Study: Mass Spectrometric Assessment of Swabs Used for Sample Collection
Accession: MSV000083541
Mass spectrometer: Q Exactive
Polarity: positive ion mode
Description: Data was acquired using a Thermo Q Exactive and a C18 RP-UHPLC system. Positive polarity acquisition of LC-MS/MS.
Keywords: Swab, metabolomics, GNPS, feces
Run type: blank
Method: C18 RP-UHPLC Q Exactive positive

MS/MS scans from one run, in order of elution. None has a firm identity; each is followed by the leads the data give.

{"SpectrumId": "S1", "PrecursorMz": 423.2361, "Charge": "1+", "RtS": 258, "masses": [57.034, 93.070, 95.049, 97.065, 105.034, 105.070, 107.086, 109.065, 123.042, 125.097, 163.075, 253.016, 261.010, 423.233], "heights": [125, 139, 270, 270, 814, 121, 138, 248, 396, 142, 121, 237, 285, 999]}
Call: Low-mass fragments fit 125.097 C8H13O+, 109.065 C7H9O+, 107.086 C8H11+, 105.070 C8H9+, 97.065 C6H9O+, 95.049 C6H7O+, 93.070 C7H9+, 57.034 C3H5O+.

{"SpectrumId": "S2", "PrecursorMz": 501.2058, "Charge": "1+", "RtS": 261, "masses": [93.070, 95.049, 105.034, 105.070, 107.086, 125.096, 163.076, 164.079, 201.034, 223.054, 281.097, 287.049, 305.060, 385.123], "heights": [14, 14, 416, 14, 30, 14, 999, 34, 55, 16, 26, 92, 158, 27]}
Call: Tentative formulas, best first: C34H29O4+ (96% of fragment height). Under C34H29O4+: main product ions: 163.076 C10H11O2+, 105.034 C7H5O+.

{"SpectrumId": "S3", "PrecursorMz": 537.3406, "Charge": "1+", "RtS": 262, "masses": [81.034, 81.070, 83.049, 89.060, 93.070, 95.049, 105.070, 107.086, 109.065, 123.081, 125.097, 149.096, 255.234, 537.344], "heights": [36, 72, 41, 76, 33, 39, 38, 33, 66, 33, 37, 33, 33, 999], "assignment": ["C5H5O+", "C6H9+", "C5H7O+", "", "C7H9+", "C6H7O+", "C8H9+", "C8H11+", "C7H9O+", "C8H11O+", "C8H13O+", "C10H13O+", "", "C30H49O8+ (precursor)"]}
Call: Ion formula probably C30H49O8+.
Ranked candidates for C30H48O8 [M+H]+: CCC(=O)C(C)C1OC1CC(C)C=CC=C(C)C1OC(=O)CC(O)CCC(C)(O)C(OC(C)=O)CCC1C: 0.18; Pladienolide B, CCC(O)C(C)C1OC1CC(C)C=CC=C(C)C1OC(=O)CC(O)CCC(C)(O)C(OC(C)=O)C=CC1C: 0.07; CC(=O)OC1C=CC(C)C(C(C)=CC=CC(C)CC=CC(C)C(O)C(C)O)OC(=O)CC(O)CCC1(C)O: 0.07; CCC(O)C(C)C1OC1CC(C)(O)C=CC=C(C)C1OC(=O)CC(O)CCC(C)C(OC(C)=O)C=CC1C: 0.05; none of these: 0.63

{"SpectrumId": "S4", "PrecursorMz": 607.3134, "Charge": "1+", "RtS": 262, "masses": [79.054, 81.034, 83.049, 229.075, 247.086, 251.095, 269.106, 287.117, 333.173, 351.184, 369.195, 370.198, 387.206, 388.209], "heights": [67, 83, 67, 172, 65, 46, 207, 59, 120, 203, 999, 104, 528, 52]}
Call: Low-mass fragments fit 83.049 C5H7O+, 81.034 C5H5O+, 79.054 C6H7+. Tentative formulas, best first: C29H51O11S+ (96% of fragment height).

{"SpectrumId": "S5", "PrecursorMz": 401.2166, "Charge": "1+", "RtS": 262, "masses": [55.055, 69.070, 81.070, 83.086, 97.101, 107.086, 111.081, 125.096, 157.086, 175.097, 189.112, 213.112, 227.128, 401.218], "heights": [257, 159, 133, 999, 546, 202, 471, 728, 212, 495, 351, 165, 175, 411], "assignment": ["C4H7+", "C5H9+", "C6H9+", "C6H11+", "C7H13+", "C8H11+", "C7H11O+", "C8H13O+", "C8H13O3+", "C8H15O4+", "C9H17O4+", "C11H17O4+", "C12H19O4+", "C20H33O8+ (precursor)"]}
Call: Ion formula probably C20H33O8+.

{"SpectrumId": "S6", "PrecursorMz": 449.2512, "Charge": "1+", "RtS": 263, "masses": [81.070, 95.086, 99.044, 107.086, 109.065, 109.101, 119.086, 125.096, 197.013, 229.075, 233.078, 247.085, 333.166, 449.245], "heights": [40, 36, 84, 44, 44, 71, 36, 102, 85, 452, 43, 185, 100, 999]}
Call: Low-mass fragments fit 125.096 C8H13O+, 119.086 C9H11+, 109.101 C8H13+, 109.065 C7H9O+, 107.086 C8H11+, 99.044 C5H7O2+, 95.086 C7H11+, 81.070 C6H9+.

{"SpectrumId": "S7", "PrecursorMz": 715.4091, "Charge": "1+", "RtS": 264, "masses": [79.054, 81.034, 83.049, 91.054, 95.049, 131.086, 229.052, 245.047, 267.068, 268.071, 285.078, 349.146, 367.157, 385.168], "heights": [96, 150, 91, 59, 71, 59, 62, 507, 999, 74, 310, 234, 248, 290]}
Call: Low-mass fragments fit 131.086 C10H11+, 95.049 C6H7O+, 91.054 C7H7+, 83.049 C5H7O+, 81.034 C5H5O+, 79.054 C6H7+. Tentative formulas, best first: C46H55N2O5+ (96% of fragment height).

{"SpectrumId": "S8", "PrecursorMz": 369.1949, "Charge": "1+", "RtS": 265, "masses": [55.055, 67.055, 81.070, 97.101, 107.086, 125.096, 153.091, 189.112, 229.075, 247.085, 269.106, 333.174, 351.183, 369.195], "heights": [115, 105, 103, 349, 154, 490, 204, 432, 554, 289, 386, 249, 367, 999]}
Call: Precursor loses 2 H2O to 333.174. Tentative formulas, best first: C16H35O5P2+ (87% of fragment height); C16H33O7S+ (94% of fragment height). Top candidate: [M+H]+ of C16H34O5P2. Under C16H35O5P2+: fragments: 333.174 C16H31O3P2+, 269.106 C10H23O4P2+, 229.075 C7H19O4P2+, 153.091 C9H13O2+, 125.096 C8H13O+, 107.086 C8H11+, 97.101 C7H13+, 81.070 C6H9+, 67.055 C5H7+, 55.055 C4H7+.

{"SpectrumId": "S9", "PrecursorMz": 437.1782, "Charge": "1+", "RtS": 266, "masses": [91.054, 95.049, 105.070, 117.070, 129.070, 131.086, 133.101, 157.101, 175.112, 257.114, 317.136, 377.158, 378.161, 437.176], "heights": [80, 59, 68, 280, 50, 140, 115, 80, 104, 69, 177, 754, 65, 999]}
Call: Precursor loses C2H4O2 to 377.158. Low-mass fragments fit 157.101 C12H13+, 133.101 C10H13+, 131.086 C10H11+, 129.070 C10H9+, 117.070 C9H9+, 105.070 C8H9+, 95.049 C6H7O+, 91.054 C7H7+.

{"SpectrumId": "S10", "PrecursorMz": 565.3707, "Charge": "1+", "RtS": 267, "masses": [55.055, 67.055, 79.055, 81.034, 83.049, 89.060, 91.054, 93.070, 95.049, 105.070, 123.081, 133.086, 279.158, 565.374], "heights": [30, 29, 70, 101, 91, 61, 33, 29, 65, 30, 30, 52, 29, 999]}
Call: Low-mass fragments fit 133.086 C6H13O3+, 123.081 C8H11O+, 105.070 C8H9+, 95.049 C6H7O+, 93.070 C7H9+, 91.054 C7H7+, 89.060 C4H9O2+, 83.049 C5H7O+, 81.034 C5H5O+, 79.055 C6H7+, 67.055 C5H7+, 55.055 C4H7+. Commonly read as 133.086 (polyethylene glycol unit), 91.054 (benzyl or tropylium), 89.060 (polyethylene glycol unit), though other structures fit. Tentative formulas, best first: C32H53O8+ (92% of fragment height); C30H54NaO8+ (96% of fragment height).

{"SpectrumId": "S11", "PrecursorMz": 497.1991, "Charge": "1+", "RtS": 267, "masses": [91.054, 95.049, 105.070, 117.070, 129.070, 131.086, 133.101, 157.101, 175.112, 257.115, 317.136, 377.157, 437.179, 497.198], "heights": [188, 469, 158, 718, 178, 319, 295, 196, 383, 135, 238, 460, 768, 999], "assignment": ["C7H7+", "C6H7O+", "C8H9+", "C9H9+", "C10H9+", "C10H11+", "C10H13+", "C12H13+", "C12H15O+", "C14H18NaO3+", "C16H22NaO5+", "C18H26NaO7+", "C20H30NaO9+ loss of C2H4O2", "C22H34NaO11+ (precursor)"]}
Call: Likely formula C22H34O11 ([M+Na]+, ion C22H34NaO11+).

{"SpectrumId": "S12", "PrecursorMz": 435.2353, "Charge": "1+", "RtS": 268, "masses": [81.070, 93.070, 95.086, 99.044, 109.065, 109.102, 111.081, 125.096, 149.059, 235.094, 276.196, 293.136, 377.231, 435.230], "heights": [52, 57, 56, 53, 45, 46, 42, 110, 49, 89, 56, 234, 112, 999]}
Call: Low-mass fragments fit 125.096 C8H13O+, 111.081 C7H11O+, 109.102 C8H13+, 109.065 C7H9O+, 99.044 C5H7O2+, 95.086 C7H11+, 93.070 C7H9+, 81.070 C6H9+.

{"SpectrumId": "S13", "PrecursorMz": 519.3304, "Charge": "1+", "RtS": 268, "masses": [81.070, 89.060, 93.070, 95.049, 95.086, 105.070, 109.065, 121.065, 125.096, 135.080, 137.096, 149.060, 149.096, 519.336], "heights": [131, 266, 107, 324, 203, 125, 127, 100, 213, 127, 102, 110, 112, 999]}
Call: Tentative formulas, best first: C30H47O7+ (100% of fragment height). Top candidate: [M+H]+ of C30H46O7. Under C30H47O7+: peaks explained: 149.096 C10H13O+, 149.060 C9H9O2+, 137.096 C9H13O+, 135.080 C9H11O+, 125.096 C8H13O+, 121.065 C8H9O+, 109.065 C7H9O+, 105.070 C8H9+, 95.086 C7H11+, 95.049 C6H7O+, 93.070 C7H9+, 81.070 C6H9+. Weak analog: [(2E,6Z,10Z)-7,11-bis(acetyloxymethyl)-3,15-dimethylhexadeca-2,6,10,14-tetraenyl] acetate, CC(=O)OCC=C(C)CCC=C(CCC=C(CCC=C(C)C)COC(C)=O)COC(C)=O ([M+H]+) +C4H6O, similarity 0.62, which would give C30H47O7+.

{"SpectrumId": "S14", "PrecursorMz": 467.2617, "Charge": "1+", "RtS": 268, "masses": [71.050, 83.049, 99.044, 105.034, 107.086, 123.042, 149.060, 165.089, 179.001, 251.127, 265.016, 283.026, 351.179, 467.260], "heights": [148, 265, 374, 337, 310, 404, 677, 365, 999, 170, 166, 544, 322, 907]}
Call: Low-mass fragments fit 107.086 C8H11+, 99.044 C5H7O2+, 83.049 C5H7O+, 71.050 C4H7O+.

{"SpectrumId": "S15", "PrecursorMz": 393.2260, "Charge": "1+", "RtS": 269, "masses": [81.070, 95.086, 99.044, 105.034, 107.086, 109.065, 109.102, 121.101, 123.081, 125.096, 127.112, 163.112, 205.123, 393.225], "heights": [127, 121, 140, 116, 163, 129, 73, 122, 133, 133, 147, 152, 72, 999], "assignment": ["C6H9+", "C7H11+", "C5H7O2+", "C7H5O+", "C8H11+", "C7H9O+", "C8H13+", "C9H13+", "C8H11O+", "C8H13O+", "C8H15O+", "C11H15O+", "C13H17O2+", "C20H34NaO6+ (precursor)"]}
Call: Likely formula C20H34O6 ([M+Na]+, ion C20H34NaO6+).

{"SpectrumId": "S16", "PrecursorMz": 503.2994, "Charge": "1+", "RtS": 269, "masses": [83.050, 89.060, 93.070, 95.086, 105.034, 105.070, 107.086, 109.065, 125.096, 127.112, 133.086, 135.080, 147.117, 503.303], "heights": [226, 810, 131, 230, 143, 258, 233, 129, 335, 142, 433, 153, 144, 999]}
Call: Tentative formulas, best first: C29H43O7+ (100% of fragment height). Top candidate: [M+H]+ of C29H42O7. Under C29H43O7+: assigned ions: 147.117 C11H15+, 135.080 C9H11O+, 127.112 C8H15O+, 125.096 C8H13O+, 109.065 C7H9O+, 107.086 C8H11+, 105.070 C8H9+, 105.034 C7H5O+, 95.086 C7H11+, 93.070 C7H9+, 83.050 C5H7O+.

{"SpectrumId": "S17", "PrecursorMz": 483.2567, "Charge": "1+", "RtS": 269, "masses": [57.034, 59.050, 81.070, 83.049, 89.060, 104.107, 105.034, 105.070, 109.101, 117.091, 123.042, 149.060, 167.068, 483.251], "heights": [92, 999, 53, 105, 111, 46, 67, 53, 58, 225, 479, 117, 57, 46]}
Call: Low-mass fragments fit 117.091 C6H13O2+, 109.101 C8H13+, 105.070 C8H9+, 89.060 C4H9O2+, 83.049 C5H7O+, 81.070 C6H9+, 59.050 C3H7O+, 57.034 C3H5O+.

{"SpectrumId": "S18", "PrecursorMz": 307.1531, "Charge": "1+", "RtS": 270, "masses": [69.070, 81.070, 95.086, 99.044, 105.034, 123.081, 141.091, 149.060, 150.063, 185.136, 193.086, 247.131, 289.178, 307.152], "heights": [19, 19, 25, 40, 312, 18, 96, 999, 32, 30, 38, 21, 27, 160], "assignment": ["", "", "", "", "C7H5O+", "", "C8H13O2+", "C9H9O2+", "", "", "", "", "", "C17H23O5+ (precursor)"]}
Call: Ion formula probably C17H23O5+. Another ion of the same compound would help confirm this.

{"SpectrumId": "S19", "PrecursorMz": 413.1802, "Charge": "1+", "RtS": 270, "masses": [59.050, 81.070, 87.044, 89.060, 95.086, 97.065, 105.034, 107.086, 113.060, 115.039, 123.080, 125.096, 149.060, 193.086], "heights": [103, 39, 70, 243, 96, 81, 161, 66, 63, 110, 38, 62, 999, 97], "assignment": ["C3H7O+", "", "C4H7O2+", "C4H9O2+", "C7H11+", "C6H9O+", "C7H5O+", "C8H11+", "C6H9O2+", "C5H7O3+", "", "C8H13O+", "C9H9O2+", "C11H13O3+"]}
Call: Likely formula C20H28O9 ([M+H]+, ion C20H29O9+). Likely class: Benzene and substituted derivatives.

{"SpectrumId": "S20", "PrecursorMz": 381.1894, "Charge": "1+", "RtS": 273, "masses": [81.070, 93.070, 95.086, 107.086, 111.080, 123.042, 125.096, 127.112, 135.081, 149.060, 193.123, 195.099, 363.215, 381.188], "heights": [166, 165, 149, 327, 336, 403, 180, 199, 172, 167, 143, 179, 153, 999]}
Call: Low-mass fragments fit 135.081 C9H11O+, 127.112 C8H15O+, 125.096 C8H13O+, 111.080 C7H11O+, 107.086 C8H11+, 95.086 C7H11+, 93.070 C7H9+, 81.070 C6H9+.

{"SpectrumId": "S21", "PrecursorMz": 455.2248, "Charge": "1+", "RtS": 273, "masses": [81.070, 83.049, 83.086, 95.049, 97.101, 107.085, 109.101, 125.096, 133.101, 189.112, 211.094, 245.138, 267.120, 455.225], "heights": [19, 24, 44, 17, 40, 24, 20, 105, 23, 89, 254, 50, 224, 999], "assignment": ["C6H9+", "C5H7O+", "C6H11+", "C6H7O+", "C7H13+", "C8H11+", "C8H13+", "C8H13O+", "C10H13+", "C9H17O4+", "C9H16NaO4+", "C12H21O5+", "C12H20NaO5+", "C21H36NaO9+ (precursor)"]}
Call: Ion formula probably C21H36NaO9+.

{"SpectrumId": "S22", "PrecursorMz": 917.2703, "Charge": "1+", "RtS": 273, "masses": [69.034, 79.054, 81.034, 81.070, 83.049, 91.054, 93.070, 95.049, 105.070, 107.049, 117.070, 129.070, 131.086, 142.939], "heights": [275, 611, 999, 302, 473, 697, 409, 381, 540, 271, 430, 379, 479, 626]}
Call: Low-mass fragments fit 131.086 C10H11+, 129.070 C10H9+, 117.070 C9H9+, 107.049 C7H7O+, 105.070 C8H9+, 95.049 C6H7O+, 93.070 C7H9+, 91.054 C7H7+, 83.049 C5H7O+, 81.070 C6H9+, 81.034 C5H5O+, 79.054 C6H7+, 69.034 C4H5O+. Commonly read as 91.054 (benzyl or tropylium), though other structures fit.

{"SpectrumId": "S23", "PrecursorMz": 500.3791, "Charge": "1+", "RtS": 274, "masses": [57.034, 59.050, 60.053, 97.065, 99.080, 101.096, 115.076, 117.091, 175.133, 233.175, 251.187, 447.348, 483.355], "heights": [62, 999, 14, 10, 17, 11, 33, 341, 108, 35, 10, 24, 11], "assignment": ["C3H5O+", "C3H7O+", "", "", "", "", "", "C6H13O2+", "C9H19O3+", "", "", "", ""]}
Call: [M+NH4]+ of C24H50O9, probably PPG (8), CC(O)COC(C)COC(C)COC(C)COC(C)COC(C)COC(C)COC(C)CO. Likely class: Organooxygen compounds.
Ranked candidates for C24H50O9 [M+NH4]+: PPG (8), CC(O)COC(C)COC(C)COC(C)COC(C)COC(C)COC(C)COC(C)CO: 0.72; CC(O)COC(C)COC(C)COC(C)COCC(C)OCC(C)OCC(C)OCC(C)O: 0.06; none of these: 0.22

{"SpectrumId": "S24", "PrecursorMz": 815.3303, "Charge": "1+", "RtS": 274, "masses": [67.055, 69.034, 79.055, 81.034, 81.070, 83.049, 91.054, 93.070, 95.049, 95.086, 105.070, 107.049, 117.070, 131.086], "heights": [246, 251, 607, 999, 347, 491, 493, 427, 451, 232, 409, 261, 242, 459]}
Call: Low-mass fragments fit 131.086 C10H11+, 117.070 C9H9+, 107.049 C7H7O+, 105.070 C8H9+, 95.086 C7H11+, 95.049 C6H7O+, 93.070 C7H9+, 91.054 C7H7+, 83.049 C5H7O+, 81.070 C6H9+, 81.034 C5H5O+, 79.055 C6H7+, 69.034 C4H5O+, 67.055 C5H7+. Commonly read as 91.054 (benzyl or tropylium), though other structures fit.

{"SpectrumId": "S25", "PrecursorMz": 309.2057, "Charge": "1+", "RtS": 274, "masses": [59.050, 67.055, 71.086, 81.070, 93.070, 95.086, 99.080, 107.086, 109.102, 119.086, 123.080, 273.185, 291.195, 309.205], "heights": [288, 353, 286, 246, 319, 354, 248, 312, 290, 250, 303, 266, 999, 880], "assignment": ["C3H7O+", "C5H7+", "C5H11+", "C6H9+", "C7H9+", "C7H11+", "C6H11O+", "C8H11+", "C8H13+", "C9H11+", "C8H11O+", "C18H25O2+ loss of 2 H2O", "C18H27O3+ loss of H2O", "C18H29O4+ (precursor)"]}
Call: A weak lead: FA 18:4;O2, C18H28O4, [M+H]+.

{"SpectrumId": "S26", "PrecursorMz": 297.1303, "Charge": "1+", "RtS": 274, "masses": [67.055, 81.070, 93.070, 95.086, 99.081, 107.086, 109.101, 111.080, 125.096, 153.091, 155.107, 237.110, 269.106, 297.131], "heights": [251, 327, 258, 999, 218, 339, 239, 323, 232, 287, 333, 338, 271, 675], "assignment": ["C5H7+", "C6H9+", "C7H9+", "C7H11+", "C6H11O+", "C8H11+", "C8H13+", "C7H11O+", "C8H13O+", "C9H13O2+", "C9H15O2+", "C11H18NaO4+ loss of C2H4O2", "", "C13H22NaO6+ (precursor)"]}
Call: Ion formula probably C13H22NaO6+. Another ion of the same compound would help confirm this.

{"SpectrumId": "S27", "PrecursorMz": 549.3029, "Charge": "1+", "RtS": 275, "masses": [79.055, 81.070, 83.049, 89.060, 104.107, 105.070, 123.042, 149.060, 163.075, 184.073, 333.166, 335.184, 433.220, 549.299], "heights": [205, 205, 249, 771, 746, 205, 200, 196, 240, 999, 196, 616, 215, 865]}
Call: Low-mass fragments fit 105.070 C8H9+, 104.107 C5H14NO+, 89.060 C4H9O2+, 83.049 C5H7O+, 81.070 C6H9+, 79.055 C6H7+. Commonly read as 104.107 (choline), 89.060 (polyethylene glycol unit), though other structures fit.

{"SpectrumId": "S28", "PrecursorMz": 233.0784, "Charge": "1+", "RtS": 275, "masses": [59.050, 95.085, 105.070, 107.086, 117.070, 131.085, 133.101, 145.102, 147.117, 173.132, 175.112, 187.028, 205.039, 233.079], "heights": [262, 67, 72, 68, 63, 67, 85, 104, 81, 61, 88, 224, 64, 999], "assignment": ["C3H7O+", "C7H11+", "C8H9+", "C8H11+", "C9H9+", "C10H11+", "", "", "", "", "", "", "", "C11H14NaO4+ (precursor)"]}
Call: Likely formula C11H14O4 ([M+Na]+, ion C11H14NaO4+).

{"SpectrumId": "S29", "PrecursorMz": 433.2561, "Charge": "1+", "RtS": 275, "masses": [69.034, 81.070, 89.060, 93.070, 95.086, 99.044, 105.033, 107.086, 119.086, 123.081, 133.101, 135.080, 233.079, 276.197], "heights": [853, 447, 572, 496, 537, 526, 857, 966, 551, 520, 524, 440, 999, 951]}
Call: Low-mass fragments fit 135.080 C9H11O+, 133.101 C10H13+, 123.081 C8H11O+, 119.086 C9H11+, 107.086 C8H11+, 99.044 C5H7O2+, 95.086 C7H11+, 93.070 C7H9+, 89.060 C4H9O2+, 81.070 C6H9+, 69.034 C4H5O+. Commonly read as 89.060 (polyethylene glycol unit), though other structures fit.
